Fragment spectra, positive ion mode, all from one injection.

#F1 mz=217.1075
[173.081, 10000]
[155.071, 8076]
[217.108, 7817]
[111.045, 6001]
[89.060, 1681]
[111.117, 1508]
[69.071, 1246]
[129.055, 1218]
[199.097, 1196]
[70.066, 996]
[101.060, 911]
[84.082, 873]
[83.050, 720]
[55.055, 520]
[M+H]+ of C10H16O5; best candidate, uncertain: Lactone G (AA-DEG), O=C1CCCCC(=O)OCCOCCO1. Retention time: 8.6 min.
Chance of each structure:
- Lactone G (AA-DEG), O=C1CCCCC(=O)OCCOCCO1 as [M+H]+: 0.65
- bis(2-hydroxyethyl) hexanedioate, O=C(CCCCC(=O)OCCO)OCCO as [M+H-H2O]+: 0.07
- 6-[2-(2-hydroxyethoxy)ethoxy]-6-oxohexanoic acid, O=C(O)CCCCC(=O)OCCOCCO as [M+H-H2O]+: 0.06
- something else: 0.22
Assigned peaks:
- 217.108 C10H17O5+ (precursor)
- 199.097 C10H15O4+
- 173.081 C8H13O4+
- 155.071 C8H11O3+
- 129.055 C6H9O3+
- 111.117 C8H15+
- 111.045 C6H7O2+
- 101.060 C5H9O2+
- 89.060 C4H9O2+
- 83.050 C5H7O+
- 69.071 C5H9+
- 55.055 C4H7+

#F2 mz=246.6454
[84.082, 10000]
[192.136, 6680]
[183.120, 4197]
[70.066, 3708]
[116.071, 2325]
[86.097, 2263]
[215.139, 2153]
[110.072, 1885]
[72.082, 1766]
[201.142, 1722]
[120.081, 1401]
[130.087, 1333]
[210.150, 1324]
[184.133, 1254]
No confident formula. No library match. Retention time: 8.6 min.

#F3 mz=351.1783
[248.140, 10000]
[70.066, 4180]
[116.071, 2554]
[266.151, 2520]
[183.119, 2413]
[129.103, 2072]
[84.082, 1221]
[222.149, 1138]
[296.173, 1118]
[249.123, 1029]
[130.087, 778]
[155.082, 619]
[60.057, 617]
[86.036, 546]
Low-mass fragments fit 116.071 C5H10NO2+, 84.082 C5H10N+, 70.066 C4H8N+. Possible markers: 70.066 (proline immonium). No confident formula. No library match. Retention time: 8.5 min.

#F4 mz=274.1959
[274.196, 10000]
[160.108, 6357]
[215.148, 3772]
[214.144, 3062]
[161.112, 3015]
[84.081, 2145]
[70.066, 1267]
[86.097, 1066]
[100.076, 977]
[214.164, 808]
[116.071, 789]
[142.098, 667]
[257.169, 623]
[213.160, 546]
Ion C12H25N4O3+, likely [M+H]+ of C12H24N4O3; structure open. Class: Carboxylic acids and derivatives. What was isolated is the M+1 isotope of that ion. Retention time: 8.6 min.

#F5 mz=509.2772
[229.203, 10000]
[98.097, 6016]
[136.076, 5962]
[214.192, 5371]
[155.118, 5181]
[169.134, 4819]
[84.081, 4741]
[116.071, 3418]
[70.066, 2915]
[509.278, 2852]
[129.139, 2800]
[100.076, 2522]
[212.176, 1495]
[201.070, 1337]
Ion C28H37N4O5+, likely [M+H]+ of C28H36N4O5; structure open. A better scan would help confirm this. Retention time: 8.6 min.
Assigned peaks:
- 509.278 C28H37N4O5+ (precursor)
- 229.203 C11H25N4O+
- 214.192 C11H24N3O+
- 212.176 C11H22N3O+
- 201.070 C16H9+
- 169.134 C9H17N2O+
- 155.118 C8H15N2O+
- 136.076 C8H10NO+
- 129.139 C7H17N2+
- 116.071 C5H10NO2+
- 100.076 C5H10NO+
- 98.097 C6H12N+
- 84.081 C5H10N+
- 70.066 C4H8N+

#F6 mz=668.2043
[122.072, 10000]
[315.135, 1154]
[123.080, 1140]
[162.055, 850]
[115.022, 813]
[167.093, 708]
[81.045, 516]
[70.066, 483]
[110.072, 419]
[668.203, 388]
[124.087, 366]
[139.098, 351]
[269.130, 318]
Low-mass fragments fit 122.072 C6H8N3+, 81.045 C4H5N2+. No confident formula. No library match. Retention time: 8.6 min.

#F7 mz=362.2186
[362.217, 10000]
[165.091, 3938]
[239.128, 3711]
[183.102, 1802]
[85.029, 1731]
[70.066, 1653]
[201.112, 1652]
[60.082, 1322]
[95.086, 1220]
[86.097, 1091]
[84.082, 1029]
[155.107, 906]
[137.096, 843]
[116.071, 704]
Probably CAR 10:1;O3, C17H31NO7, as [M+H]+. Retention time: 8.6 min.
Assigned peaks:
- 362.217 C17H32NO7+ (precursor)
- 201.112 C10H17O4+
- 183.102 C10H15O3+
- 165.091 C10H13O2+
- 155.107 C9H15O2+
- 137.096 C9H13O+
- 116.071 C5H10NO2+
- 95.086 C7H11+
- 86.097 C5H12N+
- 85.029 C4H5O2+
- 84.082 C5H10N+
- 70.066 C4H8N+
- 60.082 C3H10N+

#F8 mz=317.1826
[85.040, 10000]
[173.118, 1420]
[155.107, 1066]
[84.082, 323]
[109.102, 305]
Ion formula probably C13H25N4O5+. The call may need more than this one scan. Retention time: 8.6 min.
Chance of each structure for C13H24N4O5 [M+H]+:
- CC(=O)NC(C)C(=O)NCC(=O)NC(CCCCN)C(=O)O (in silico): 0.11
- something else: 0.89
Assigned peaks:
- 173.118 C9H17O3+
- 155.107 C9H15O2+
- 85.040 C3H5N2O+

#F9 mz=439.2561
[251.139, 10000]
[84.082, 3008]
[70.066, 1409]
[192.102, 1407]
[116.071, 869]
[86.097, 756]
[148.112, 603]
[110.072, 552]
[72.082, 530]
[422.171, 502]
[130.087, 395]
Ion formula probably C21H35N4O6+. Another ion of the same compound would help confirm this. Retention time: 8.6 min.
Assigned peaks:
- 251.139 C13H19N2O3+
- 192.102 C11H14NO2+
- 148.112 C10H14N+
- 116.071 C5H10NO2+
- 110.072 C5H8N3+
- 86.097 C5H12N+
- 84.082 C5H10N+
- 72.082 C4H10N+
- 70.066 C4H8N+

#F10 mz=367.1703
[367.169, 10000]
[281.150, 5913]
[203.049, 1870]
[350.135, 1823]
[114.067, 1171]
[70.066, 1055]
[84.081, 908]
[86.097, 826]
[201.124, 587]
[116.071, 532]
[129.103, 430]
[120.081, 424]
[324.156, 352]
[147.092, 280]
Low-mass fragments fit 120.081 C8H10N+, 116.071 C5H10NO2+, 114.067 C4H8N3O+, 86.097 C5H12N+, 84.081 C5H10N+, 70.066 C4H8N+. Possible markers: 84.081 (lysine or pipecolate immonium), 70.066 (proline immonium). No confident formula. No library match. Retention time: 8.6 min.

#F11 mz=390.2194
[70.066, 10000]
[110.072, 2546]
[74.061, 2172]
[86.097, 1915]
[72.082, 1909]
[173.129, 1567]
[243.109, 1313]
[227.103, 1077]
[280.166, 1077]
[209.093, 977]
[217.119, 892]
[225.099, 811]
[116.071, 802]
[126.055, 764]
Low-mass fragments fit 116.071 C5H10NO2+, 110.072 C5H8N3+, 86.097 C5H12N+, 74.061 C3H8NO+, 72.082 C4H10N+, 70.066 C4H8N+. Possible markers: 110.072 (histidine immonium), 86.097 (leucine or isoleucine immonium), 70.066 (proline immonium). No confident formula. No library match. Retention time: 8.6 min.

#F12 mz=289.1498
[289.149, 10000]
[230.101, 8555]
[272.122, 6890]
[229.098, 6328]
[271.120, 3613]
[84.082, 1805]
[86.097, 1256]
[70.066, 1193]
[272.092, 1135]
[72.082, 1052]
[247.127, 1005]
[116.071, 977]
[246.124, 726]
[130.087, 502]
Low-mass fragments fit 116.071 C5H10NO2+, 86.097 C5H12N+, 84.082 C5H10N+, 72.082 C4H10N+, 70.066 C4H8N+. Possible markers: 84.082 (lysine or pipecolate immonium). No confident formula. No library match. Retention time: 8.5 min.

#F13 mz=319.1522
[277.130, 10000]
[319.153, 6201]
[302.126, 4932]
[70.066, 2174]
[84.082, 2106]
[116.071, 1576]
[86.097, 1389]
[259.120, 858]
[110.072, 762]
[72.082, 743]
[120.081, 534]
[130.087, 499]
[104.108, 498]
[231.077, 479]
Ion formula probably C14H19N6O3+. A better scan would help confirm this. Retention time: 8.5 min.
Assigned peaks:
- 319.153 C14H19N6O3+ (precursor)
- 302.126 C14H16N5O3+
- 277.130 C13H17N4O3+
- 259.120 C13H15N4O2+
- 231.077 C12H11N2O3+
- 130.087 C6H12NO2+
- 120.081 C8H10N+
- 116.071 C5H10NO2+
- 110.072 C5H8N3+
- 104.108 C5H14NO+
- 86.097 C5H12N+
- 84.082 C5H10N+
- 72.082 C4H10N+
- 70.066 C4H8N+

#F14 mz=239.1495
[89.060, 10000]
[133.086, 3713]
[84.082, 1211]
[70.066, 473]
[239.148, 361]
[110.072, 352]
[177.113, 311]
Low-mass fragments fit 89.060 C4H9O2+, 84.082 C5H10N+. Possible markers: 89.060 (polyethylene glycol unit). No confident formula. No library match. Retention time: 8.6 min.

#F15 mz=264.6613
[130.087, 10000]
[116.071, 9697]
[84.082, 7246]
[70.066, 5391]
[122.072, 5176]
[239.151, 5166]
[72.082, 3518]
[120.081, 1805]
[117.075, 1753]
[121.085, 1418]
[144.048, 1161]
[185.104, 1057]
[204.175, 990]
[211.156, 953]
No confident formula. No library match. Retention time: 8.6 min.

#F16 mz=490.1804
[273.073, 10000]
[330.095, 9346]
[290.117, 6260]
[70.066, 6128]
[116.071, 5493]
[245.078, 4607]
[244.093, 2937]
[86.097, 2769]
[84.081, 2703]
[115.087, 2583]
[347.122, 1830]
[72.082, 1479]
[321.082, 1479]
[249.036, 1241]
Low-mass fragments fit 116.071 C5H10NO2+, 115.087 C5H11N2O+, 86.097 C5H12N+, 84.081 C5H10N+, 72.082 C4H10N+, 70.066 C4H8N+. Possible markers: 86.097 (leucine or isoleucine immonium), 84.081 (lysine or pipecolate immonium), 70.066 (proline immonium). No confident formula. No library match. Retention time: 8.6 min.

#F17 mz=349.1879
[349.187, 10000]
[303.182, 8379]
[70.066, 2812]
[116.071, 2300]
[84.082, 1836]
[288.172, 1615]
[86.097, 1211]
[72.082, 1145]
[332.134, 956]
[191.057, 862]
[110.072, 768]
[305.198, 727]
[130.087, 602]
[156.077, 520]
Losses from the precursor: CH2O2 to 303.182. Ranked ion formulas (unconfirmed): C17H25N4O4+ (92% of fragment height). The first would be C17H24N4O4 as [M+H]+. Assuming C17H25N4O4+: fragment formulas: 305.198 C16H25N4O2+, 303.182 C16H23N4O2+, 288.172 C16H22N3O2+, 191.057 C8H7N4O2+, 156.077 C6H10N3O2+, 130.087 C6H12NO2+, 116.071 C5H10NO2+, 110.072 C5H8N3+, 86.097 C5H12N+, 84.082 C5H10N+, 72.082 C4H10N+, 70.066 C4H8N+. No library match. Retention time: 8.6 min.

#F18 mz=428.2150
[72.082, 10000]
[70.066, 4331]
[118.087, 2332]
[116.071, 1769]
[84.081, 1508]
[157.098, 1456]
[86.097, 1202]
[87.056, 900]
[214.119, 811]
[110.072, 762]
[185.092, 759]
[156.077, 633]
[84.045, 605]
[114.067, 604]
Low-mass fragments fit 156.077 C6H10N3O2+, 118.087 C5H12NO2+, 116.071 C5H10NO2+, 114.067 C4H8N3O+, 87.056 C3H7N2O+, 86.097 C5H12N+, 84.081 C5H10N+, 84.045 C4H6NO+, 72.082 C4H10N+, 70.066 C4H8N+. Possible markers: 84.081 (lysine or pipecolate immonium), 70.066 (proline immonium). Ranked ion formulas (unconfirmed): C18H30N5O7+ (94% of fragment height). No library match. Retention time: 8.6 min.

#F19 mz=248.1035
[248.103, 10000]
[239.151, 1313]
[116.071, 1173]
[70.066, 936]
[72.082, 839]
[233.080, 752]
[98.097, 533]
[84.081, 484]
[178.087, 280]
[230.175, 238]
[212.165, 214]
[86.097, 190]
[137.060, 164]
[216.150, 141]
Ion C12H14N3O3+, likely [M+H]+ of C12H13N3O3; structure open. Retention time: 8.6 min.
Assigned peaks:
- 248.103 C12H14N3O3+ (precursor)
- 233.080 C11H11N3O3+•
- 178.087 C10H12NO2+
- 137.060 C8H9O2+
- 116.071 C5H10NO2+
- 84.081 C5H10N+
- 72.082 C4H10N+
- 70.066 C4H8N+

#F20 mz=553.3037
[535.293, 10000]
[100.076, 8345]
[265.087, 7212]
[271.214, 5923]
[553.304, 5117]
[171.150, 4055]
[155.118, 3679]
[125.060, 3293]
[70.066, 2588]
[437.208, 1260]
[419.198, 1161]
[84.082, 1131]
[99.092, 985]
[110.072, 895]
Losses from the precursor: H2O to 535.293. Low-mass fragments fit 110.072 C5H8N3+, 100.076 C5H10NO+, 99.092 C5H11N2+, 84.082 C5H10N+, 70.066 C4H8N+. Possible markers: 70.066 (proline immonium). Ranked ion formulas (unconfirmed): C30H41N4O6+ (97% of fragment height). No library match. Retention time: 8.5 min.

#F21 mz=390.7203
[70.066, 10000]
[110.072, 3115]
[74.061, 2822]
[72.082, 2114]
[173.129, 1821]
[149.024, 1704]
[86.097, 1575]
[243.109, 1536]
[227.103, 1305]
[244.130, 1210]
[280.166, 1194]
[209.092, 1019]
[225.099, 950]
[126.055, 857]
Low-mass fragments fit 110.072 C5H8N3+, 86.097 C5H12N+, 74.061 C3H8NO+, 72.082 C4H10N+, 70.066 C4H8N+. Possible markers: 110.072 (histidine immonium), 86.097 (leucine or isoleucine immonium), 70.066 (proline immonium). No confident formula. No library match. Retention time: 8.6 min.

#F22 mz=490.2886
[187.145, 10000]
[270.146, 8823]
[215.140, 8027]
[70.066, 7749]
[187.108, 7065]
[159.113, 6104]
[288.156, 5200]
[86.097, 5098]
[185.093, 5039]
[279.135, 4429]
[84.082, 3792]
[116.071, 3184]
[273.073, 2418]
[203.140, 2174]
Ion C21H40N5O8+, likely [M+H]+ of C21H39N5O8; structure open. A better scan would help confirm this. Retention time: 8.6 min.
Assigned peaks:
- 288.156 C12H22N3O5+
- 273.073 C10H13N2O7+
- 270.146 C12H20N3O4+
- 215.140 C10H19N2O3+
- 203.140 C9H19N2O3+
- 187.145 C9H19N2O2+
- 187.108 C8H15N2O3+
- 185.093 C8H13N2O3+
- 159.113 C7H15N2O2+
- 116.071 C5H10NO2+
- 86.097 C5H12N+
- 84.082 C5H10N+
- 70.066 C4H8N+

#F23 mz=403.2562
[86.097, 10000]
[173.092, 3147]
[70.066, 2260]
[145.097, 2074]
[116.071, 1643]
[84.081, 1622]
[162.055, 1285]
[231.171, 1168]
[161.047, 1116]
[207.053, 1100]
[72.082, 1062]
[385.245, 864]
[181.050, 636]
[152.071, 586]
Ion formula probably C18H35N4O6+. Retention time: 8.6 min.
Assigned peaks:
- 385.245 C18H33N4O5+
- 231.171 C11H23N2O3+
- 207.053 C8H7N4O3+
- 181.050 C9H9O4+
- 173.092 C7H13N2O3+
- 162.055 C9H8NO2+
- 161.047 C7H5N4O+
- 152.071 C8H10NO2+
- 145.097 C6H13N2O2+
- 116.071 C5H10NO2+
- 86.097 C5H12N+
- 84.081 C5H10N+
- 72.082 C4H10N+
- 70.066 C4H8N+

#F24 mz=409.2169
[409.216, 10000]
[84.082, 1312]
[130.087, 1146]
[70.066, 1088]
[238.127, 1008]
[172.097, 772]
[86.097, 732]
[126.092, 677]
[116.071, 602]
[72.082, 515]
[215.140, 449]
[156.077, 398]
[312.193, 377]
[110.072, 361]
Ion formula probably C20H30N3O6+. What was isolated is the M+1 isotope of that ion. Retention time: 8.7 min.

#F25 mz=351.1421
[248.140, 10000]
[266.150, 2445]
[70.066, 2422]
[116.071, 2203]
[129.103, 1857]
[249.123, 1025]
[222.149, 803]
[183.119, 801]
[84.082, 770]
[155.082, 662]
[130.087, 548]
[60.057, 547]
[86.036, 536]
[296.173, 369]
Low-mass fragments fit 116.071 C5H10NO2+, 84.082 C5H10N+, 70.066 C4H8N+. Possible markers: 70.066 (proline immonium). No confident formula. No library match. Retention time: 8.5 min.

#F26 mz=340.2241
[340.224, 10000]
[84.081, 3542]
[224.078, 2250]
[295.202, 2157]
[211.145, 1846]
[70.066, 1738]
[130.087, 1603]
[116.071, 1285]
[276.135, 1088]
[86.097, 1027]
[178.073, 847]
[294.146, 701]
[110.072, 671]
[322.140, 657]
Losses from the precursor: CH3NO to 295.202. Low-mass fragments fit 116.071 C5H10NO2+, 110.072 C5H8N3+, 86.097 C5H12N+, 84.081 C5H10N+, 70.066 C4H8N+. Possible markers: 110.072 (histidine immonium), 86.097 (leucine or isoleucine immonium), 84.081 (lysine or pipecolate immonium). No confident formula. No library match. Retention time: 8.6 min.

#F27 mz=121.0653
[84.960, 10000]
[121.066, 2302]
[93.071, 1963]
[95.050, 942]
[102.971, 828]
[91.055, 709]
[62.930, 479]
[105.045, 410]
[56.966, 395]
The ion is C8H9O+. A better scan would help confirm this. Much of the strong signal is not assigned to this ion. Retention time: 8.5 min.

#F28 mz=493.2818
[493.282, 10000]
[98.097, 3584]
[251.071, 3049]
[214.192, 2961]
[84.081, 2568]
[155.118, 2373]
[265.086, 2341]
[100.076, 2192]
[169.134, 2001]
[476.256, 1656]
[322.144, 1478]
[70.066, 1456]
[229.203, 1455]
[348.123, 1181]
[M+H]+ of C28H36N4O4; a weak lead is O=C1C2c3cc(ccc3OC2c2ccc(O)cc2)C2CC(O)=NCCCN1CCCCNCCCN2 or something close to it. Retention time: 8.6 min.
Chance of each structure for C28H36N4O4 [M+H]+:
- O=C1C2c3cc(ccc3OC2c2ccc(O)cc2)C2CC(O)=NCCCN1CCCCNCCCN2: 0.33
- O=C1CC2NCCCNCCCCN(CCCN1)C(=O)C=Cc1ccc(O)c(c1)Oc1ccc2cc1: 0.13
- O=C1CC2NCCCNCCCCN(CCCN1)C(=O)C1c3c(cccc32)OC1c1ccc(O)cc1: 0.05
- something else: 0.49
Assigned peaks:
- 493.282 C28H37N4O4+ (precursor)
- 476.256 C28H34N3O4+
- 322.144 C20H20NO3+
- 265.086 C17H13O3+
- 251.071 C16H11O3+
- 229.203 C11H25N4O+
- 214.192 C11H24N3O+
- 169.134 C9H17N2O+
- 155.118 C8H15N2O+
- 100.076 C5H10NO+
- 98.097 C6H12N+
- 84.081 C5H10N+
- 70.066 C4H8N+

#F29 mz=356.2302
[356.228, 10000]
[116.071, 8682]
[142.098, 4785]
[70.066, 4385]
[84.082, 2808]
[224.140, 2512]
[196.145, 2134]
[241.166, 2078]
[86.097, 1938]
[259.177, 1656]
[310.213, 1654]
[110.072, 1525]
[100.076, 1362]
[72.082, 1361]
Ranked ion formulas (unconfirmed): C16H30N5O4+ (100% of fragment height). The first would be C16H29N5O4 as [M+H]+. Assuming C16H30N5O4+: main product ions: 259.177 C11H23N4O3+, 241.166 C11H21N4O2+, 224.140 C11H18N3O2+, 196.145 C10H18N3O+, 142.098 C6H12N3O+, 116.071 C5H10NO2+, 110.072 C5H8N3+, 100.076 C5H10NO+, 86.097 C5H12N+, 84.082 C5H10N+, 72.082 C4H10N+, 70.066 C4H8N+. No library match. Retention time: 8.6 min.

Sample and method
Organism: Mus musculus
Mass spectrometer: Q-Exactive
Study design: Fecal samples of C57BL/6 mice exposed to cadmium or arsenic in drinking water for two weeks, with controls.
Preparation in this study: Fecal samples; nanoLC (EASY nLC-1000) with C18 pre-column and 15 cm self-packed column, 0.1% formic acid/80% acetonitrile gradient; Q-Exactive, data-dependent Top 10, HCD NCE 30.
Medium: drinking water
Time: 2 weeks exposure
Strain: C57BL/6
Method: nanoLC Q-Exactive positive DDA
Material: feces
Study: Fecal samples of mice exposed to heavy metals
